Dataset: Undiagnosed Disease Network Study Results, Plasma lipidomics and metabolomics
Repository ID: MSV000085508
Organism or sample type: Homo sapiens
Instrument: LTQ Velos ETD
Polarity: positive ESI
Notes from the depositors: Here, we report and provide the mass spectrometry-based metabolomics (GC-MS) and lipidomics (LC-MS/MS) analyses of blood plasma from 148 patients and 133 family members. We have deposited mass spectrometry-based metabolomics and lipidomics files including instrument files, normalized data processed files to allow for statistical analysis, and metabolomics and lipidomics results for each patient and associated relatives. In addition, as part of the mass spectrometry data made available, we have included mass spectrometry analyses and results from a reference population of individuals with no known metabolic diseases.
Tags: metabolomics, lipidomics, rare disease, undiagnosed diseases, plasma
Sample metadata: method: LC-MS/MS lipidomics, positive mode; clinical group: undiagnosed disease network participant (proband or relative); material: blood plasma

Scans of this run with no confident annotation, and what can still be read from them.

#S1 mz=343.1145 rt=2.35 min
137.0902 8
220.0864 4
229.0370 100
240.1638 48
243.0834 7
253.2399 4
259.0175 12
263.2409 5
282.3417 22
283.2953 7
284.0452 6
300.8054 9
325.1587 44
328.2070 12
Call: Ion formula probably C17H20NaO6+.

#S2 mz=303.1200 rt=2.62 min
109.0646 2
195.0652 32 C10H11O4+
207.0653 100 C11H11O4+
215.1068 3
220.9708 3
259.0965 7 C15H15O4+
275.1279 9 C16H19O4+
285.1120 16 C17H17O4+
303.1223 30 precursor
Call: Ion formula probably C17H19O5+. Confidence 0.80.
Chance of each structure for C17H20O6 [M+H-H2O]+: 0.28 mycophenolic acid, COc1c(C)c2c(c(O)c1CC=C(C)CCC(=O)O)C(=O)OC2; 0.04 COc1c(CC=C(C)CCC(=O)O)c(O)c(C)c2c1C(=O)OC2; 0.68 not listed

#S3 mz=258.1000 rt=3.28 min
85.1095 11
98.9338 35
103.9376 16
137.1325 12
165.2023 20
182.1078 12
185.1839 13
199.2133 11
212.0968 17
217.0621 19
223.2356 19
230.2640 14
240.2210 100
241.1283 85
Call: No confident match or formula.

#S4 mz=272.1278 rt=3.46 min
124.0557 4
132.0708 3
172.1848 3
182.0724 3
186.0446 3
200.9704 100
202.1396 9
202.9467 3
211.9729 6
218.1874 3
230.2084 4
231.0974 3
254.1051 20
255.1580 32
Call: Ion formula C16H18NO3+; adduct and structure open. A better scan would help confirm this. Some main peaks are unassigned, so the spectrum may be mixed.

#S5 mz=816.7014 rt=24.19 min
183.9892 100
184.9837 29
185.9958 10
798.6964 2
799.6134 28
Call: Ion formula probably C47H96N2O6P+. What was isolated is the M+1 isotope of that ion.

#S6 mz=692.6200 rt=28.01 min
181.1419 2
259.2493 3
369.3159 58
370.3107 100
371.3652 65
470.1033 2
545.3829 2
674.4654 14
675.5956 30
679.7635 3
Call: Mass differences fit NH3 to 675.5956. Formula candidates: C42H83N3O2P+, score 0.12.
